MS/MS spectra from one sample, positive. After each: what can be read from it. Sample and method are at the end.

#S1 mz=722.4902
msms = [(327.0787, 3), (383.1398, 4), (384.1427, 2), (439.2060, 12, "C26H32O4P+"), (440.2104, 2), (495.2667, 21, "C30H40O4P+"), (496.2709, 6), (551.3288, 28, "C34H48O4P+"), (552.3329, 13), (553.3336, 2), (607.3909, 40, "C38H56O4P+"), (608.3949, 22), (609.3947, 4), (663.4547, 100, "C42H64O4P+"), (664.4572, 55), (665.4618, 9), (685.4357, 10), (686.4322, 2)]
Annotation: Tentative composition C44H69NO5P+. Confidence 0.58. Eluted at 384 s.

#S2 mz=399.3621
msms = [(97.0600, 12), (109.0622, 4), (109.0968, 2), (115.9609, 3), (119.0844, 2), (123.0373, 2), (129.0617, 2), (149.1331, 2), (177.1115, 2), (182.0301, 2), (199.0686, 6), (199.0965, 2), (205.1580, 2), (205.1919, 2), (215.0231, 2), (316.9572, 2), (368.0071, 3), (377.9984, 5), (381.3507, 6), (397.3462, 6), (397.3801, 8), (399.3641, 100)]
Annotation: Tentative composition C28H47O+. Eluted at 418 s.

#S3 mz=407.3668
msms = [(109.0975, 5), (121.0976, 4), (147.1162, 10, "C11H15+"), (151.1459, 5, "C11H19+"), (161.1291, 8), (169.0991, 4, "C13H13+"), (173.1240, 5), (177.1635, 5, "C13H21+"), (185.1329, 5, "C14H17+"), (191.1812, 7), (203.1765, 57, "C15H23+"), (204.1797, 9), (213.1584, 4), (217.1965, 15), (241.2097, 4), (269.2238, 6, "C20H29+"), (271.2469, 5), (285.2558, 4, "C21H33+"), (297.2551, 5, "C22H33+"), (298.2581, 4), (405.1727, 5), (407.3693, 100, "C30H47+ precursor")]
Annotation: Tentative composition C30H47+. Confidence 0.83. Eluted at 387 s.

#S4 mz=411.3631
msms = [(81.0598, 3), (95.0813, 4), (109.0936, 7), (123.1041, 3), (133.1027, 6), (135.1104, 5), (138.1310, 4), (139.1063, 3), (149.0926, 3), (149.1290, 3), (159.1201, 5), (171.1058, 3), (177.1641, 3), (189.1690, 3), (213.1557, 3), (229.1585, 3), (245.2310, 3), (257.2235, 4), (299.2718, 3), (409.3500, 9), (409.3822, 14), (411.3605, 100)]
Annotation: Tentative composition C29H47O+. A better scan would help confirm this. Eluted at 397 s.

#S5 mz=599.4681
msms = [(317.1708, 10, "C19H25O4+"), (318.1759, 2), (411.3629, 100, "C29H47O+"), (412.3660, 40), (413.3634, 2), (597.4731, 2)]
Annotation: Likely formula C38H62O5 ([M+H]+, ion C38H63O5+). Confidence 0.74. Eluted at 397 s.
Ranked candidates for C38H62O5 [M+H]+: CCC(CCC(C)C1CCC2C3C(=O)C=C4CC(OC(=O)CCCCCCCC(=O)O)CCC4(C)C3CCC12C)C(C)C (in silico) 0.15; none of these 0.85

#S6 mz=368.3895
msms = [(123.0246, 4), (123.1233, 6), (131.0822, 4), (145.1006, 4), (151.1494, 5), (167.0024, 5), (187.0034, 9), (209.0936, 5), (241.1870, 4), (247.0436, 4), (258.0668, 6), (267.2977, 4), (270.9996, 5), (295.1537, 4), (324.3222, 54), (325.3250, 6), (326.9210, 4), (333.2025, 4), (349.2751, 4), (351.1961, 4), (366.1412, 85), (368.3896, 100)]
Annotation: Tentative composition C24H50NO+. A better scan would help confirm this. Eluted at 411 s.

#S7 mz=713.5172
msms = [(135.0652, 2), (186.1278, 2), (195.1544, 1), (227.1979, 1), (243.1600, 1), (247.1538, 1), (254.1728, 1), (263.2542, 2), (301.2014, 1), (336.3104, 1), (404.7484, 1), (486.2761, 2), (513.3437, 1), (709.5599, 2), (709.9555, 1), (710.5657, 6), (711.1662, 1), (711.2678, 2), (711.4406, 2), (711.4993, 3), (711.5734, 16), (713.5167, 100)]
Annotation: Tentative composition C38H74NaO10+. Another ion of the same compound would help confirm this. Eluted at 388 s.

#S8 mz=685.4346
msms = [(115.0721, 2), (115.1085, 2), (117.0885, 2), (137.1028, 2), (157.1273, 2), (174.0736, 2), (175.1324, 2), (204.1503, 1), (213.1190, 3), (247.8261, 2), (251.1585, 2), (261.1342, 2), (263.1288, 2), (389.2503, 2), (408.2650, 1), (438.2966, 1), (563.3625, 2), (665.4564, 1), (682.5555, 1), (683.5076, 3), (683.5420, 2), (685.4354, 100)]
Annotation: Composition C42H63NaO4P+; not identified further. Another ion of the same compound would help confirm this. Eluted at 385 s.

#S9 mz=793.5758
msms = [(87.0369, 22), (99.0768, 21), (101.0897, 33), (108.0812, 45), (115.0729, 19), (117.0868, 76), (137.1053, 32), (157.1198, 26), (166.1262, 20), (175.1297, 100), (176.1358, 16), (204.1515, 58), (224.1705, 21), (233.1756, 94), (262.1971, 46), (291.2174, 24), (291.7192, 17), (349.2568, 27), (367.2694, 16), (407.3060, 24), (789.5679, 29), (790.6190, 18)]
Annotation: Tentative composition C44H83NaO8P+. Another ion of the same compound would help confirm this. Much of the strong signal is not assigned to this ion. Eluted at 380 s.

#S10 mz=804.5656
msms = [(99.0750, 39), (115.0715, 24), (117.0862, 55), (157.0994, 52, "C12H13+"), (175.1326, 61, "C9H19O3+"), (186.1183, 37), (214.1356, 25), (215.1441, 79, "C15H19O+"), (233.1742, 59), (244.1655, 46, "C11H22N3O3+"), (273.1813, 53), (302.2076, 57), (331.2262, 42), (360.2506, 24), (447.2935, 41, "C22H44N2O5P+"), (505.3343, 40, "C25H50N2O6P+"), (563.3792, 27), (621.4160, 25), (679.4600, 26, "C39H68O7P+"), (801.0433, 29), (801.5593, 100), (802.5786, 36)]
Annotation: Tentative composition C45H79N3O7P+. Another ion of the same compound would help confirm this. Confidence 0.61. Eluted at 381 s.

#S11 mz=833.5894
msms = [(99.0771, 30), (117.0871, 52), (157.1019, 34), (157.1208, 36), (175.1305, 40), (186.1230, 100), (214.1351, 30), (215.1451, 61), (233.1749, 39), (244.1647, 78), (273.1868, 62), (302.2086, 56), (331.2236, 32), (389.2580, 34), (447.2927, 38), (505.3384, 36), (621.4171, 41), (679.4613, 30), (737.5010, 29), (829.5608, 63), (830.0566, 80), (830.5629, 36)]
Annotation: A weak lead: PC 40:7, C48H82NO8P, [M+H]+. The selected precursor is its M+1 isotope peak. Confidence 0.50. Eluted at 392 s.

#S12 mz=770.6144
msms = [(175.1307, 11, "C9H19O3+"), (197.0122, 10), (213.0058, 8), (262.2527, 100, "C18H32N+"), (263.2563, 33), (309.2743, 8, "C20H37O2+"), (310.2907, 9), (355.1306, 8), (560.5475, 10), (572.5436, 50, "C38H70NO2+"), (573.5533, 24, "C39H73O2+"), (574.5569, 13, "C38H72NO2+"), (590.5519, 67, "C38H72NO3+"), (591.5537, 25), (711.0228, 8), (752.5982, 78, "C44H82NO8+"), (753.6048, 46), (754.5878, 9), (767.5009, 18), (767.5635, 65), (768.5685, 42), (768.7028, 8)]
Annotation: Likely formula C44H83NO9 ([M+H]+, ion C44H84NO9+). Likely class: Sphingolipids. Confidence 0.86. Eluted at 418 s.

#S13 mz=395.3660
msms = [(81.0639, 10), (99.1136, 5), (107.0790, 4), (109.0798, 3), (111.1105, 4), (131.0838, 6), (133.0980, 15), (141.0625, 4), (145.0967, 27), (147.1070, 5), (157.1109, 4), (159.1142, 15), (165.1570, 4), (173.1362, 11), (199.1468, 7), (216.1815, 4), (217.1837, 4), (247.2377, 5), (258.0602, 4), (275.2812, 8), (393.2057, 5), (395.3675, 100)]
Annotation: Tentative composition C29H47+. A better scan would help confirm this. Eluted at 404 s.

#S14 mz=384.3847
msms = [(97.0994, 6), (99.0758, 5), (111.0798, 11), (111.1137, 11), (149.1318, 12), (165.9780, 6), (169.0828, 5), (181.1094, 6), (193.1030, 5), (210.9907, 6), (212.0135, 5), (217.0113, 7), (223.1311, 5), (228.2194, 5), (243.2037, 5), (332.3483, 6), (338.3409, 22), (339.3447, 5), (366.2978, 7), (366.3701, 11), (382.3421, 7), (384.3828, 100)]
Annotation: Tentative composition C24H50NO2+. Eluted at 384 s.

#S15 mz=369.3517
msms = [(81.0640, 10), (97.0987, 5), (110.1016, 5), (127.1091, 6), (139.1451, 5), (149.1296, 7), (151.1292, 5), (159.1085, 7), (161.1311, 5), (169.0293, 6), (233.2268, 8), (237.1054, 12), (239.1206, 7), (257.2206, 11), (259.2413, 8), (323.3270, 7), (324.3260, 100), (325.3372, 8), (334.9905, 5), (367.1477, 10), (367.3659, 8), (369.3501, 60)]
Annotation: Tentative composition C27H45+. A better scan would help confirm this. Eluted at 420 s.

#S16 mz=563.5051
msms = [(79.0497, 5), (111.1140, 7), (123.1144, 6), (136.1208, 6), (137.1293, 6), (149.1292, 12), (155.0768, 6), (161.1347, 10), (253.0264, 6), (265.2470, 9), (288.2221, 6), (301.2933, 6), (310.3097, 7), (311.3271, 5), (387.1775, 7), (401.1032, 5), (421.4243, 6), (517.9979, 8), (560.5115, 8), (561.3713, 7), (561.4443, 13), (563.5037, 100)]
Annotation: Tentative composition C36H67O4+. A better scan would help confirm this. Eluted at 415 s.

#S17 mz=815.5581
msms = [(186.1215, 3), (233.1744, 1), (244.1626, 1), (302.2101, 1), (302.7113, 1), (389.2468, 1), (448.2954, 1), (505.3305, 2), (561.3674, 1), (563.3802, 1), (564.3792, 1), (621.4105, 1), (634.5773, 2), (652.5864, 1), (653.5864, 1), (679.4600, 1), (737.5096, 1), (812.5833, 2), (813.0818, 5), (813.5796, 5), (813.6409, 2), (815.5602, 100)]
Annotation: Tentative composition C46H81NaO8P+. Another ion of the same compound would help confirm this. Eluted at 383 s.

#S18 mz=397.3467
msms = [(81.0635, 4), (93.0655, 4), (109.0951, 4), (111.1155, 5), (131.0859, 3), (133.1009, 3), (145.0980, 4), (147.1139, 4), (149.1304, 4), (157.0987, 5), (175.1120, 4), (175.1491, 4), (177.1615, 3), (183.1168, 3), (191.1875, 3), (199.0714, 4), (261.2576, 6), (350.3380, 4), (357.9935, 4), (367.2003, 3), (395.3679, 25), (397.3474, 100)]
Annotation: Composition C28H45O+; not identified further. A better scan would help confirm this. Eluted at 408 s.

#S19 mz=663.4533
msms = [(87.0394, 9), (108.0840, 10), (115.0738, 10), (117.0875, 42), (137.1039, 18), (166.1282, 10), (175.1316, 43), (176.1335, 8), (195.1467, 12), (204.1502, 8), (233.1730, 26), (327.0799, 9), (383.1395, 14, "C22H24O4P+"), (439.2054, 23, "C26H32O4P+"), (495.2687, 44, "C30H40O4P+"), (496.2708, 17), (551.3295, 56, "C34H48O4P+"), (552.3279, 26), (607.3913, 73, "C38H56O4P+"), (608.3975, 25), (661.4767, 18), (663.4545, 100, "C42H64O4P+ precursor")]
Annotation: [M+H]+ of C42H63O4P; probably Tris(2,4-di-tert-butylphenyl)phosphate, CC(C)(C)c1ccc(OP(=O)(Oc2ccc(C(C)(C)C)cc2C(C)(C)C)Oc2ccc(C(C)(C)C)cc2C(C)(C)C)c(C(C)(C)C)c1 or a near isomer. Confidence 0.73. Eluted at 381 s.
Ranked candidates for C42H63O4P [M+H]+: Tris(2,4-di-tert-butylphenyl)phosphate, CC(C)(C)c1ccc(OP(=O)(Oc2ccc(C(C)(C)C)cc2C(C)(C)C)Oc2ccc(C(C)(C)C)cc2C(C)(C)C)c(C(C)(C)C)c1 0.46; tris(3,4-ditert-butylphenyl) phosphate, CC(C)(C)c1ccc(OP(=O)(Oc2ccc(C(C)(C)C)c(C(C)(C)C)c2)Oc2ccc(C(C)(C)C)c(C(C)(C)C)c2)cc1C(C)(C)C 0.04; tris(3,5-ditert-butylphenyl) phosphate, CC(C)(C)c1cc(OP(=O)(Oc2cc(C(C)(C)C)cc(C(C)(C)C)c2)Oc2cc(C(C)(C)C)cc(C(C)(C)C)c2)cc(C(C)(C)C)c1 0.03; none of these 0.47

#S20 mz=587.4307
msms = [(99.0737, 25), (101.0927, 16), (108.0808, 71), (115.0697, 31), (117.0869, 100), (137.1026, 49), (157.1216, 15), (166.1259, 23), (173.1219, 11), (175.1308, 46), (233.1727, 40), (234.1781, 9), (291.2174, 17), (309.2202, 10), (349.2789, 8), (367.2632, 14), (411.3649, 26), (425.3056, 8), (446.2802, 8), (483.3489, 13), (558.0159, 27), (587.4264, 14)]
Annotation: By mass alone: 108.0808 C7H10N+. Eluted at 417 s.

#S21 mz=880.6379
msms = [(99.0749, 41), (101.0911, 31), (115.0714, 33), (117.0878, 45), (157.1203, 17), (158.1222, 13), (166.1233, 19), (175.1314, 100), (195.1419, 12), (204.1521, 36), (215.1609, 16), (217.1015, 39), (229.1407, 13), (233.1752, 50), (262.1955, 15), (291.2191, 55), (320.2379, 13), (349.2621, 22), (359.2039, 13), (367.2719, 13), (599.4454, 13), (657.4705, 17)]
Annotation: By mass alone: 166.1233 C10H16NO+. Eluted at 414 s.

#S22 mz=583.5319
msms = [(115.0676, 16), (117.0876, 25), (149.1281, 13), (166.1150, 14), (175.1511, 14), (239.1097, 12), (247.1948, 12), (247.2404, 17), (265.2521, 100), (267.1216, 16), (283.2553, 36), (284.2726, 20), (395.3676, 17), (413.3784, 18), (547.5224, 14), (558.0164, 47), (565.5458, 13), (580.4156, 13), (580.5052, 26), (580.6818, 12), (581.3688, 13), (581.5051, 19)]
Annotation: Tentative composition C36H71O5+. Much of the strong signal is not assigned to this ion. Eluted at 412 s.

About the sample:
Sample origin: Homo sapiens
Mass spectrometer: maXis
Study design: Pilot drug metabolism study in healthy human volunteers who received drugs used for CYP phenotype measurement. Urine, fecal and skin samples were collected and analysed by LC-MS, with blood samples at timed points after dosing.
Material: skin
Clinical group: healthy
Title: DrugMetabolism
Keywords: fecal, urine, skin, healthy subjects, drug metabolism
